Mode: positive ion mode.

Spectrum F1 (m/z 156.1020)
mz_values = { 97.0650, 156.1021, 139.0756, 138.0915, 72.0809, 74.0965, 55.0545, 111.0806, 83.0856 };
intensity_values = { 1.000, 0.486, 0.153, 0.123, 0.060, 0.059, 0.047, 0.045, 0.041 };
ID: Mass differences fit NH3 to 139.0756, H2O to 138.0915. [M+H]+ of C8H13NO2; best candidate, uncertain: Bemegride, CCC1(C)CC(=O)NC(=O)C1. RT 10.5 min.
Possible structures for C8H13NO2 [M+H]+ (probability): Bemegride, CCC1(C)CC(=O)NC(=O)C1 59%; 4-propan-2-ylpiperidine-2,6-dione, CC(C)C1CC(=O)NC(=O)C1 7%; 3-ethyl-4-methylpiperidine-2,6-dione, CCC1C(=O)NC(=O)CC1C 4%; 4,4-dimethylazepane-2,7-dione, CC1(C)CCC(=O)NC(=O)C1 3%; other 27%

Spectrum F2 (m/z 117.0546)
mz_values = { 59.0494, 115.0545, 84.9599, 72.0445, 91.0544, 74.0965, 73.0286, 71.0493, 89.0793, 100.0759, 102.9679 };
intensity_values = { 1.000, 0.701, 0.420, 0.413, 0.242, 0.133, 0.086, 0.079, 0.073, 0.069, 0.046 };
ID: Likely formula C5H8O3 ([M+H]+, ion C5H9O3+). RT 10.5 min.

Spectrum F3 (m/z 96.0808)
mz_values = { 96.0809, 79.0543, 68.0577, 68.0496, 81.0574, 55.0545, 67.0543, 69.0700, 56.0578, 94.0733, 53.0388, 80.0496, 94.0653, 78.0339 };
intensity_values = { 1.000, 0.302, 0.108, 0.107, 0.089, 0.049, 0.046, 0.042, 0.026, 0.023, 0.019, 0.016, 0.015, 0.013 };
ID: Mass differences fit NH3 to 79.0543, HCN to 69.0700, C2H4 to 68.0496. Small ions: 94.0653 C6H8N+, 80.0496 C5H6N+, 79.0543 C6H7+, 69.0700 C5H9+, 68.0496 C4H6N+, 67.0543 C5H7+, 55.0545 C4H7+, 53.0388 C4H5+. RT 10.6 min.

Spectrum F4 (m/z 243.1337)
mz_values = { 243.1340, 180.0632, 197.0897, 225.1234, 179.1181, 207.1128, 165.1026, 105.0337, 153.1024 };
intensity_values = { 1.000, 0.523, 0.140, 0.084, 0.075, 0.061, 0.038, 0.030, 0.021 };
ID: Mass differences fit H2O to 225.1234, 2 H2O to 207.1128, CH2O2 + H2O to 179.1181. Small ions: 165.1026 C9H13N2O+. RT 10.6 min.

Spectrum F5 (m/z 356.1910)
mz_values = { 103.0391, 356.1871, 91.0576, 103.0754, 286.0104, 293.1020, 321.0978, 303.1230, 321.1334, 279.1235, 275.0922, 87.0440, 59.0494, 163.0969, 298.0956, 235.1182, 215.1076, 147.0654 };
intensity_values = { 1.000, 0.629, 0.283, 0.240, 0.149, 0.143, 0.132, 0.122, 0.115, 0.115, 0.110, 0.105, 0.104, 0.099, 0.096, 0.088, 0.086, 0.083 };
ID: Small ions: 103.0391 C4H7O3+, 87.0440 C4H7O2+, 59.0494 C3H7O+. Formula candidates: C14H30NO9+, score 0.08. RT 10.7 min.

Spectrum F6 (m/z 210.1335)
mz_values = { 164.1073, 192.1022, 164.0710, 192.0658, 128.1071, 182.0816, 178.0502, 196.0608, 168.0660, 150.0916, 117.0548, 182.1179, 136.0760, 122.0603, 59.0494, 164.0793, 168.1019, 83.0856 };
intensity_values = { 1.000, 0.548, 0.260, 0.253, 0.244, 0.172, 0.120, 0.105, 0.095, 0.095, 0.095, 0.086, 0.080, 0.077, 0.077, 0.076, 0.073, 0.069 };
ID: Tentative composition C8H20NO5+. This spectrum alone may not be enough to confirm it. RT 10.8 min.

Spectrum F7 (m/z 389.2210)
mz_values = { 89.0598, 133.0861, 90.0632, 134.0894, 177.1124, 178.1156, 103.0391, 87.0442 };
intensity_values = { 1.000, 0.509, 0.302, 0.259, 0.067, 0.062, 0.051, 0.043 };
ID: Small ions: 133.0861 C6H13O3+, 103.0391 C4H7O3+, 89.0598 C4H9O2+. Possible markers: 133.0861 (polyethylene glycol unit), 89.0598 (polyethylene glycol unit). RT 10.9 min.

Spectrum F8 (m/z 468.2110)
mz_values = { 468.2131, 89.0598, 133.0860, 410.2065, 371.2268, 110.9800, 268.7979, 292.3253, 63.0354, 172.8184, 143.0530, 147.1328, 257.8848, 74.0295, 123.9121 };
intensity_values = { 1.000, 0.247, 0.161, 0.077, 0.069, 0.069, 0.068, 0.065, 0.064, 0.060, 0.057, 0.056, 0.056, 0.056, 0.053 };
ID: Small ions: 133.0860 C6H13O3+, 89.0598 C4H9O2+. Possible markers: 133.0860 (polyethylene glycol unit), 89.0598 (polyethylene glycol unit). RT 10.9 min.

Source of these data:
MS platform: Q Exactive HF
Study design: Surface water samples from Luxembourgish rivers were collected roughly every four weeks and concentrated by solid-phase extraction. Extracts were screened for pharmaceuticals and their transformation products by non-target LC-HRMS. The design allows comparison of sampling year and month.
Material: river surface water
Extract: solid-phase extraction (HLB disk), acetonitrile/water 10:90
Setting: river, Luxembourg monitoring
Method: LC-HRMS Q Exactive HF, positive mode
Study: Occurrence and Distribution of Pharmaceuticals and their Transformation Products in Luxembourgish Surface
